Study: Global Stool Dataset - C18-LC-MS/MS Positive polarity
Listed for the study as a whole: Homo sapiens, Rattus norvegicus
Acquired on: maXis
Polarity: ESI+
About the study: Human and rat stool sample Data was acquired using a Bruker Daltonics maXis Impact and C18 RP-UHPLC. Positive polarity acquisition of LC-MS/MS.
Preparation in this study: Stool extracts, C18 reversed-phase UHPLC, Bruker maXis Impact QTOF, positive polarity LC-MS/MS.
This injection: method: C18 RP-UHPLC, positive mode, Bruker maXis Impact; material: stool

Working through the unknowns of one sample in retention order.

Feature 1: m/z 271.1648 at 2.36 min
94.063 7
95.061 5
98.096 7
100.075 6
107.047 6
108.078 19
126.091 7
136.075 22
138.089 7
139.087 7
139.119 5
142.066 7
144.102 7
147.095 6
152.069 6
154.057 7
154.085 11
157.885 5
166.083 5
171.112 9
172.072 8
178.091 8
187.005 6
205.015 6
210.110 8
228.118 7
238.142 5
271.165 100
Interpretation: Tentative composition C13H23N2O4+. This scan alone may not settle the call.

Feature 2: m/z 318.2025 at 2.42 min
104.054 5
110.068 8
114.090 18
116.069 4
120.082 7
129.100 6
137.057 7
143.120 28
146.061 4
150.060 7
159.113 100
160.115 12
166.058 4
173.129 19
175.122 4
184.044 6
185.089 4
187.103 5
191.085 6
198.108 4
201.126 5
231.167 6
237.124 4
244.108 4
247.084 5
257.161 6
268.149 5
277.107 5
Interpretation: Likely formula C14H27N3O5 ([M+H]+, ion C14H28N3O5+). Likely class: Carboxylic acids and derivatives.
Peak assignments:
114.090 C6H12NO+
120.082 C8H10N+
146.061 C9H8NO+
159.113 C7H15N2O2+
173.129 C8H17N2O2+
175.122 C11H15N2+
198.108 C5H16N3O5+
237.124 C12H17N2O3+ (C2H11NO2 lost)

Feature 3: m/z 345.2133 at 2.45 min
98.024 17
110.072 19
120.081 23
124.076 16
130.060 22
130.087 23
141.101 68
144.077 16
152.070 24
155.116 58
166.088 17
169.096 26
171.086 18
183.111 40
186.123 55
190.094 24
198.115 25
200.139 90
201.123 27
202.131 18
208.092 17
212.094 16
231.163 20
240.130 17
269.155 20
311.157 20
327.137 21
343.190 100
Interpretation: Likely formula C15H28N4O5 ([M+H]+, ion C15H29N4O5+). This scan alone may not settle the call.
Candidates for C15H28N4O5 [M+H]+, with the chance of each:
Asn-Val-Leu, CC(C)CC(NC(=O)C(NC(=O)C(N)CC(N)=O)C(C)C)C(=O)O: 0.17
Asn-Val-Ile, CCC(C)C(NC(=O)C(NC(=O)C(N)CC(N)=O)C(C)C)C(=O)O: 0.05
other: 0.78
Peak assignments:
98.024 C4H4NO2+
120.081 C8H10N+
124.076 C7H10NO+
130.060 C4H8N3O2+
130.087 C6H12NO2+
141.101 C7H13N2O+
144.077 C5H10N3O2+
152.070 C8H10NO2+
155.116 C8H15N2O+
169.096 C8H13N2O2+
186.123 C8H16N3O2+
200.139 C9H18N3O2+
201.123 C9H17N2O3+
208.092 C6H14N3O5+

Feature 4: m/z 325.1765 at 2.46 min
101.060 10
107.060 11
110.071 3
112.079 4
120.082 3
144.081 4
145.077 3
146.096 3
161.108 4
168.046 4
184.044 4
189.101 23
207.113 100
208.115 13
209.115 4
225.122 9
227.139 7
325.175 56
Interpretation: Tentative composition C16H25N2O5+.
Peak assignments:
101.060 C5H9O2+
107.060 C6H7N2+
189.101 C11H13N2O+
207.113 C11H15N2O2+
225.122 C11H17N2O3+
227.139 C11H19N2O3+ (C5H6O2 lost)
325.175 C16H25N2O5+ (precursor)

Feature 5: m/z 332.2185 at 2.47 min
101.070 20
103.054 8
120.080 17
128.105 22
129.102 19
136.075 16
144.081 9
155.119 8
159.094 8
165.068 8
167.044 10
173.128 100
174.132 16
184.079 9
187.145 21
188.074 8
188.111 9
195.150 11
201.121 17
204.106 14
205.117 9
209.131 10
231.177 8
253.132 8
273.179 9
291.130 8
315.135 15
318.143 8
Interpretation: Tentative composition C15H30N3O5+.
Candidates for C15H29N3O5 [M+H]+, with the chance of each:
Thr-Val-Leu, CC(C)CC(NC(=O)C(NC(=O)C(N)C(C)O)C(C)C)C(=O)O: 0.09
Ser-Leu-Leu, CC(C)CC(NC(=O)C(CC(C)C)NC(=O)C(N)CO)C(=O)O: 0.06
Ser-Ile-Ile, CCC(C)C(NC(=O)C(NC(=O)C(N)CO)C(C)CC)C(=O)O: 0.04
Ser-Ile-Leu, CCC(C)C(NC(=O)C(N)CO)C(=O)NC(CC(C)C)C(=O)O: 0.03
other: 0.78
Peak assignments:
101.070 C4H9N2O+
103.054 C8H7+
120.080 C8H10N+
129.102 C6H13N2O+
136.075 C8H10NO+
144.081 C10H10N+
155.119 C8H15N2O+
165.068 C13H9+
167.044 C7H7N2O3+
173.128 C8H17N2O2+
187.145 C9H19N2O2+
195.150 C11H19N2O+
201.121 C9H17N2O3+
205.117 C8H17N2O4+
273.179 C13H25N2O4+ (C2H5NO lost)

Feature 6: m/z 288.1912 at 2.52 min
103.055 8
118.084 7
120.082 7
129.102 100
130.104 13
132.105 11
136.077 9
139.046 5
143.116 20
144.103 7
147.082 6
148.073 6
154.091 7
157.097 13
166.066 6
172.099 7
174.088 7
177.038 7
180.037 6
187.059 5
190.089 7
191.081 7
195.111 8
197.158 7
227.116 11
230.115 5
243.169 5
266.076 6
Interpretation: Tentative composition C13H26N3O4+. Likely class: Carboxylic acids and derivatives.
Peak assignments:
103.055 C8H7+
120.082 C8H10N+
129.102 C6H13N2O+
136.077 C8H10NO+
157.097 C7H13N2O2+
174.088 C6H12N3O3+
195.111 C10H15N2O2+ (C3H11NO2 lost)
230.115 C9H16N3O4+ (C4H10 lost)
243.169 C12H23N2O3+ (CH3NO lost)

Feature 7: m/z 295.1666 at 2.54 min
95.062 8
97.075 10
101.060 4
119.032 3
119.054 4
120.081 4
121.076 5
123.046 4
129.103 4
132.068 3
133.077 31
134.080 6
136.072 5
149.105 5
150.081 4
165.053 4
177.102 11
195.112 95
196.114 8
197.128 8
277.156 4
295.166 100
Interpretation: Tentative composition C15H23N2O4+.
Peak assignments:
97.075 C5H9N2+
120.081 C8H10N+
121.076 C7H9N2+
129.103 C6H13N2O+
133.077 C8H9N2+
165.053 C9H9O3+
177.102 C10H13N2O+
195.112 C10H15N2O2+
197.128 C10H17N2O2+ (C5H6O2 lost)
277.156 C15H21N2O3+ (H2O lost)
295.166 C15H23N2O4+ (precursor)

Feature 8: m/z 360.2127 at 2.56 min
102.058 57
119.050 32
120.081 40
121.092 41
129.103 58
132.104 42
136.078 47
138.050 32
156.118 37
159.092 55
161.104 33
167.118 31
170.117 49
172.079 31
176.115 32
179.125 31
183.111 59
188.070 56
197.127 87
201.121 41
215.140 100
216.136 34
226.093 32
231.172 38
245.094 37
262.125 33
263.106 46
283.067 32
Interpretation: Likely formula C16H29N3O6 ([M+H]+, ion C16H30N3O6+). This scan alone may not settle the call.
Peak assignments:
119.050 C8H7O+
120.081 C8H10N+
129.103 C6H13N2O+
159.092 C10H11N2+
167.118 C9H15N2O+
170.117 C9H16NO2+
188.070 C11H10NO2+
197.127 C10H17N2O2+
215.140 C10H19N2O3+

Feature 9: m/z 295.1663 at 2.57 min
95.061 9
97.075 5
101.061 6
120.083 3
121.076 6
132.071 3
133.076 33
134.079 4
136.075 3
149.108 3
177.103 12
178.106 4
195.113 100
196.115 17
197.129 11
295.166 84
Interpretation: Tentative composition C15H23N2O4+.
Peak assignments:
95.061 C5H7N2+
97.075 C5H9N2+
101.061 C5H9O2+
121.076 C7H9N2+
133.076 C8H9N2+
177.103 C10H13N2O+
195.113 C10H15N2O2+
197.129 C10H17N2O2+ (C5H6O2 lost)
295.166 C15H23N2O4+ (precursor)

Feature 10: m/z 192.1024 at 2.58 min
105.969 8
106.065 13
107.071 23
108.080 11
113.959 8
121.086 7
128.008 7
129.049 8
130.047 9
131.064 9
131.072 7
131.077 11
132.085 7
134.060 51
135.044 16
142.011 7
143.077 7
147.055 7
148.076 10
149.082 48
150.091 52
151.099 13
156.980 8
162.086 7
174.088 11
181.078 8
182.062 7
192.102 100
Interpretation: Ion formula C11H14NO2+; adduct and structure open.

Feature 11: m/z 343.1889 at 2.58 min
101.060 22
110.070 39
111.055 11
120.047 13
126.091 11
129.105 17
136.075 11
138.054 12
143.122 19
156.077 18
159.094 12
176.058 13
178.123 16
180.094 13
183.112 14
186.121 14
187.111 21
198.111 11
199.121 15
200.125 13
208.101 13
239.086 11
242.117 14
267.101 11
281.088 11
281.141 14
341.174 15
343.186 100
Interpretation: Low-mass fragments fit 111.055 C5H7N2O+. No formula scored well. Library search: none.

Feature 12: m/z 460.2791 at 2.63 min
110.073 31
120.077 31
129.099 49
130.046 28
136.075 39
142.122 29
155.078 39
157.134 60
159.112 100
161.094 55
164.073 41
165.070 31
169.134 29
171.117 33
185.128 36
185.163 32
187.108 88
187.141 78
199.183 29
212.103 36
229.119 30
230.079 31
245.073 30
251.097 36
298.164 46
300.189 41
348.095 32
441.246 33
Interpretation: Likely formula C20H37N5O7 ([M+H]+, ion C20H38N5O7+). This scan alone may not settle the call.
Peak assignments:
120.077 C3H10N3O2+
136.075 C8H10NO+
142.122 C8H16NO+
157.134 C8H17N2O+
159.112 C7H15N2O2+
165.070 C13H9+
169.134 C9H17N2O+
171.117 C13H15+
185.128 C9H17N2O2+
187.108 C8H15N2O3+
212.103 C9H14N3O3+
229.119 C10H17N2O4+
245.073 C16H9N2O+
251.097 C7H15N4O6+
298.164 C15H24NO5+

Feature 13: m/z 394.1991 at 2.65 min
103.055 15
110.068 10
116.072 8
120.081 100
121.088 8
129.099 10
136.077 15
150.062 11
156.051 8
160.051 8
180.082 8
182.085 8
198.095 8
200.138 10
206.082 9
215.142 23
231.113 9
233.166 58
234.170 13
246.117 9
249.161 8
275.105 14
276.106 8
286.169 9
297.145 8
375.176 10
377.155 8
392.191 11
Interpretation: Likely formula C19H27N3O6 ([M+H]+, ion C19H28N3O6+). This scan alone may not settle the call.
Candidates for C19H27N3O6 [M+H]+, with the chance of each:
Leu-Phe-Asp, CC(C)CC(N)C(=O)NC(Cc1ccccc1)C(=O)NC(CC(=O)O)C(=O)O: 0.06
Phe-Leu-Asp, CC(C)CC(NC(=O)C(N)Cc1ccccc1)C(=O)NC(CC(=O)O)C(=O)O: 0.04
Phe-Glu-Val, CC(C)C(NC(=O)C(CCC(=O)O)NC(=O)C(N)Cc1ccccc1)C(=O)O: 0.03
Phe-Ile-Asp, CCC(C)C(NC(=O)C(N)Cc1ccccc1)C(=O)NC(CC(=O)O)C(=O)O: 0.03
other: 0.84
Peak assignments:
103.055 C8H7+
120.081 C8H10N+
136.077 C8H10NO+
156.051 C3H10NO6+
200.138 C9H18N3O2+
206.082 C11H12NO3+
215.142 C15H19O+
231.113 C13H15N2O2+
233.166 C14H21N2O+
249.161 C14H21N2O2+
297.145 C14H21N2O5+ (C5H7NO lost)

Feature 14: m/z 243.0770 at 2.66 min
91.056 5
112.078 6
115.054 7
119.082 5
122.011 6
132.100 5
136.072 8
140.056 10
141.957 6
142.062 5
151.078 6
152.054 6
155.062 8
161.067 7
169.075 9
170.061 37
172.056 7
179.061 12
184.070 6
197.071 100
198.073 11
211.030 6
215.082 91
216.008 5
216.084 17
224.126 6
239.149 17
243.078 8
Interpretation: Likely formula C13H10N2O3 ([M+H]+, ion C13H11N2O3+). This scan alone may not settle the call.
Peak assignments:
115.054 C9H7+
169.075 C11H9N2+ (C2H2O3 lost)
170.061 C11H8NO+ (C2H3NO2 lost)
179.061 C12H7N2+ (CH2O2 + H2O lost)
197.071 C12H9N2O+ (CH2O2 lost)
215.082 C12H11N2O2+ (CO lost)
243.078 C13H11N2O3+ (precursor)

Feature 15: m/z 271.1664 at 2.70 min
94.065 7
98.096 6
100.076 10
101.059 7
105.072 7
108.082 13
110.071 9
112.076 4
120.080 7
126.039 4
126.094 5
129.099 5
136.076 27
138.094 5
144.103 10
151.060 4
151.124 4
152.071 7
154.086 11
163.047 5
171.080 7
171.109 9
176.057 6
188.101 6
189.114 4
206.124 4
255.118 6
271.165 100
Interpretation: Tentative formulas, best first: C13H23N2O4+ (score 0.66, explains 55%). Top candidate: [M+H]+ of C13H22N2O4. If C13H23N2O4+: fragment formulas: 189.114 C9H17O4+, 171.080 C12H11O+, 154.086 C8H12NO2+, 152.071 C8H10NO2+, 151.124 C9H15N2+, 136.076 C8H10NO+, 120.080 C8H10N+, 112.076 C6H10NO+, 108.082 C7H10N+, 101.059 C5H9O2+, 100.076 C5H10NO+, 98.096 C6H12N+, 94.065 C6H8N+. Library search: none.

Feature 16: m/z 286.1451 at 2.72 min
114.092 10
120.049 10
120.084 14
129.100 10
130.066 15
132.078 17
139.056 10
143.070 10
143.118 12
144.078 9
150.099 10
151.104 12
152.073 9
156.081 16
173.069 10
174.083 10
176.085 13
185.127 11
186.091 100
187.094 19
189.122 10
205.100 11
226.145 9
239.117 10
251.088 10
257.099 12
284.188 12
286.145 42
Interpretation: Likely formula C17H19NO3 ([M+H]+, ion C17H20NO3+).
Peak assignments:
114.092 C6H12NO+
130.066 C9H8N+
143.070 C7H11O3+
156.081 C11H10N+
186.091 C12H12NO+
205.100 C16H13+ (CH7NO3 lost)
286.145 C17H20NO3+ (precursor)

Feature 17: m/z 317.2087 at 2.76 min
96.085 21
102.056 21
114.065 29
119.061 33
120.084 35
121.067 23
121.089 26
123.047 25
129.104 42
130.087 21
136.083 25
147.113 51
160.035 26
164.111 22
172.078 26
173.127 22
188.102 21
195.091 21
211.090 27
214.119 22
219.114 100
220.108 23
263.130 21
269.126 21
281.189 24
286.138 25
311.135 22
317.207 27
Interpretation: Tentative composition C15H29N2O5+. This scan alone may not settle the call.

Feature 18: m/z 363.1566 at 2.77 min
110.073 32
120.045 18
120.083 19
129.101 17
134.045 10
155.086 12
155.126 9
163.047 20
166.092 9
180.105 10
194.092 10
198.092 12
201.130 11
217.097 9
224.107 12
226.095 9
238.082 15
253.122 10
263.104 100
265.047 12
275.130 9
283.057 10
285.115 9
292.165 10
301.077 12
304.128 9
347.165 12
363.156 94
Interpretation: Likely CC(C)(C)OC(=O)NC(Cc1ccccc1)C(=O)ON1C(=O)CCC1=O (C18H22N2O6, [M+H]+).
Candidates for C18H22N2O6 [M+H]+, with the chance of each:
CC(C)(C)OC(=O)NC(Cc1ccccc1)C(=O)ON1C(=O)CCC1=O: 0.71
other: 0.29
Peak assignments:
120.045 C7H6NO+
129.101 C6H13N2O+
134.045 C4H8NO4+
155.086 C12H11+
198.092 C13H12NO+
217.097 C12H13N2O2+
224.107 C15H14NO+
253.122 C17H17O2+
263.104 C13H15N2O4+ (piece *NC(Cc1ccccc1)C(=O)ON1C(=O)CCC1=O)
265.047 C11H9N2O6+ (C7H14 lost)
275.130 C16H19O4+ (C2H4N2O2 lost)
363.156 C18H23N2O6+ (precursor)

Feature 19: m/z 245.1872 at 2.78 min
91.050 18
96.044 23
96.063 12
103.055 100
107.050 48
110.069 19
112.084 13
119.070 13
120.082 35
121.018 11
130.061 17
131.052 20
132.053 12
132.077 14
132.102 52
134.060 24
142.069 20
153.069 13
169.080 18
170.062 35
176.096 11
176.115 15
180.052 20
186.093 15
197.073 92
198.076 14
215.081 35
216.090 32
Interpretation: Tentative composition C12H25N2O3+. This scan alone may not settle the call. Much of the strong signal is not assigned to this ion.
